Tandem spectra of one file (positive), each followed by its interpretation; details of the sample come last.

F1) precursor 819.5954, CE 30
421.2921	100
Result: Tentative composition C46H84NaO10+. RT = 188 s.
Annotated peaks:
421.2921 C23H42NaO5+

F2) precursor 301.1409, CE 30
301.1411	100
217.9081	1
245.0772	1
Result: Ion formula C16H22NaO4+; adduct and structure open. RT = 196 s

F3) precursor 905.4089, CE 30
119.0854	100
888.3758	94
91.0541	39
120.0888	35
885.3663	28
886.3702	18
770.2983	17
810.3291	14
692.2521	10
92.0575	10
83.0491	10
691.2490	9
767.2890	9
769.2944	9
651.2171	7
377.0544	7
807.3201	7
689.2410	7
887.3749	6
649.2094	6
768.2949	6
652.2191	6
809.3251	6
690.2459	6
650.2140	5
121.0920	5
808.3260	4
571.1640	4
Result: By mass alone: 119.0854 C9H11+, 91.0541 C7H7+, 83.0491 C5H7O+. RT = 200 s

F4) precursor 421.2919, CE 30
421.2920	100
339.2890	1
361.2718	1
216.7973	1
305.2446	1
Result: Tentative composition C23H42NaO5+. RT = 188 s.
Annotated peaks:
305.2446 C18H34NaO2+
339.2890 C21H39O3+
361.2718 C21H38NaO3+
421.2920 precursor

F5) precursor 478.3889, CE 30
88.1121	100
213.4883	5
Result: Ion formula C29H52NO4+; adduct and structure open. RT = 195 s.
Annotated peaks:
88.1121 C5H14N+

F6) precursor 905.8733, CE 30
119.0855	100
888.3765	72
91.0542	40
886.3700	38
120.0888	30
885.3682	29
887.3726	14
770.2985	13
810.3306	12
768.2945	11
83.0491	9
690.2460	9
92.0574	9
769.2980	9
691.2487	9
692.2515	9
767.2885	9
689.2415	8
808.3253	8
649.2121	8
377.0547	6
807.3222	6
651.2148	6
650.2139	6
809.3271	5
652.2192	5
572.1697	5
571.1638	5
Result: By mass alone: 119.0855 C9H11+, 91.0542 C7H7+, 83.0491 C5H7O+. The spectrum may be mixed. RT = 201 s

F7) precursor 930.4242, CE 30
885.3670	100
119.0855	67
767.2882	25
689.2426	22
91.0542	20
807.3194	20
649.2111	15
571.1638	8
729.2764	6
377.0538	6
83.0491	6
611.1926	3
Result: Mass differences fit C2H7N to 885.3670. By mass alone: 119.0855 C9H11+, 91.0542 C7H7+, 83.0491 C5H7O+. RT = 200 s

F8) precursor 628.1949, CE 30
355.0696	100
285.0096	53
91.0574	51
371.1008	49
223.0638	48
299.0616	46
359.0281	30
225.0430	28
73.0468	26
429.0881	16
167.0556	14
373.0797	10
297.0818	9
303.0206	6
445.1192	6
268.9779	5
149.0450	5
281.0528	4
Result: Reads as siloxane background ion. RT = 198 s

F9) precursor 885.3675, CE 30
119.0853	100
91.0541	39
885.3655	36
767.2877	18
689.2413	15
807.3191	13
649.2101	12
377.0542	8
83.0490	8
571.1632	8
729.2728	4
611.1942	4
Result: Tentatively CC(C)(c1ccccc1)c1ccc(OP2(=O)OCC3(CO2)COP(=O)(Oc2ccc(C(C)(C)c4ccccc4)cc2C(C)(C)c2ccccc2)OC3)c(C(C)(C)c2ccccc2)c1 (C53H58O8P2, [M+H]+). RT = 199 s.
Annotated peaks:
83.0490 C5H7O+
91.0541 C7H7+
119.0853 C9H11+
377.0542 C14H19O8P2+
571.1632 C29H33O8P2+
649.2101 C35H39O8P2+
689.2413 C38H43O8P2+
729.2728 C41H47O8P2+
767.2877 C44H49O8P2+
807.3191 C47H53O8P2+
885.3655 precursor
Possible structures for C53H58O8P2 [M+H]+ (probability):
0.57 CC(C)(c1ccccc1)c1ccc(OP2(=O)OCC3(CO2)COP(=O)(Oc2ccc(C(C)(C)c4ccccc4)cc2C(C)(C)c2ccccc2)OC3)c(C(C)(C)c2ccccc2)c1
0.43 none of these

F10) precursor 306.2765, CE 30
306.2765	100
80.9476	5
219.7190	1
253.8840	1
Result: Ion formula C18H37NNaO+; adduct and structure open. Another ion of the same compound would help confirm this. RT = 185 s

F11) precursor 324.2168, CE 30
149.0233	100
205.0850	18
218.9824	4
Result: Likely formula C18H26O4 ([M+NH4]+, ion C18H30NO4+). RT = 179 s.
Annotated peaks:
149.0233 C8H5O3+
Possible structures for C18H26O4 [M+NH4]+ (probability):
0.12 1-O-butyl 2-O-hexyl benzene-1,2-dicarboxylate, CCCCCCOC(=O)c1ccccc1C(=O)OCCCC
0.88 none of these

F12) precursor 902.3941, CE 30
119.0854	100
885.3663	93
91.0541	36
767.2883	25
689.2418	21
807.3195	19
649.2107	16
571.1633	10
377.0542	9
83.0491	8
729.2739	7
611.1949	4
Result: Tentative composition C53H62NO8P2+. RT = 199 s.
Annotated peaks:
83.0491 C5H7O+
91.0541 C7H7+
119.0854 C9H11+
377.0542 C14H19O8P2+
571.1633 C29H33O8P2+
611.1949 C32H37O8P2+
649.2107 C35H39O8P2+
689.2418 C38H43O8P2+
729.2739 C41H47O8P2+
767.2883 C44H49O8P2+
807.3195 C47H53O8P2+
885.3663 C53H59O8P2+
Possible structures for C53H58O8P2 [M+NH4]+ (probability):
0.46 CC(C)(c1ccccc1)c1ccc(OP2(=O)OCC3(CO2)COP(=O)(Oc2ccc(C(C)(C)c4ccccc4)cc2C(C)(C)c2ccccc2)OC3)c(C(C)(C)c2ccccc2)c1
0.54 none of these

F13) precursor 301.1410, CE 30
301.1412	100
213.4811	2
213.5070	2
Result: Ion formula C16H22NaO4+; adduct and structure open. A better scan would help confirm this. RT = 198 s

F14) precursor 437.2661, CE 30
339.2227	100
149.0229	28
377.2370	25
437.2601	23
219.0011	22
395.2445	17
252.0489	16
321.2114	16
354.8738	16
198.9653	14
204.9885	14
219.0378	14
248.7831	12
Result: Ion formula C23H42KO5+; adduct and structure open. Another ion of the same compound would help confirm this. Much of the strong signal is not assigned to this ion. RT = 187 s

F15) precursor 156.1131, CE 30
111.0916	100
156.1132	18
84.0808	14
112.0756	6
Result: Likely formula C7H13N3O ([M+H]+, ion C7H14N3O+). RT = 191 s.
Annotated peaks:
84.0808 C5H10N+
111.0916 C6H11N2+
112.0756 C6H10NO+
156.1132 precursor

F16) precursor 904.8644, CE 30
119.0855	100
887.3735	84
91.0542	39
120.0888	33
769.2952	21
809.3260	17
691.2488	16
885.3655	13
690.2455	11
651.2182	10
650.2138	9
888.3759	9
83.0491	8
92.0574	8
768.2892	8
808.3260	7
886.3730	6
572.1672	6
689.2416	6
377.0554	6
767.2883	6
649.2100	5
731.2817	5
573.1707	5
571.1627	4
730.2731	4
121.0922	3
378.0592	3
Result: Reads as multiply charged ion. Another ion of the same compound would help confirm this. The spectrum may be mixed. RT = 201 s

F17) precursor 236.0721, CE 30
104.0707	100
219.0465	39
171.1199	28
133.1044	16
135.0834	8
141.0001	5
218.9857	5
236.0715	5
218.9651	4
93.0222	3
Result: Mass differences fit NH3 to 219.0465. The spectrum may be mixed. RT = 181 s

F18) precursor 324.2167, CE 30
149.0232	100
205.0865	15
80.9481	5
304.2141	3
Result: Likely formula C18H26O4 ([M+NH4]+, ion C18H30NO4+). RT = 203 s.
Annotated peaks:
149.0232 C8H5O3+
Possible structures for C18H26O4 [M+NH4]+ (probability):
0.12 1-O-butyl 2-O-hexyl benzene-1,2-dicarboxylate, CCCCCCOC(=O)c1ccccc1C(=O)OCCCC
0.88 none of these

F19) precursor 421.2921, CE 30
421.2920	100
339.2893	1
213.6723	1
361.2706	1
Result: Tentative composition C23H42NaO5+. RT = 185 s.
Annotated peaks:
339.2893 C21H39O3+
361.2706 C21H38NaO3+
421.2920 precursor

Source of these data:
Organism or sample type: Homo sapiens
Instrument: Thermo Q Exactive HF hybrid Orbitrap
This injection: time: 6 days; method: reversed phase C18, positive mode; treatment: fatty acid supplementation; material: iPSC-derived cardiomyocytes; mass range: lowmz; genotype: HADHA mutant
Data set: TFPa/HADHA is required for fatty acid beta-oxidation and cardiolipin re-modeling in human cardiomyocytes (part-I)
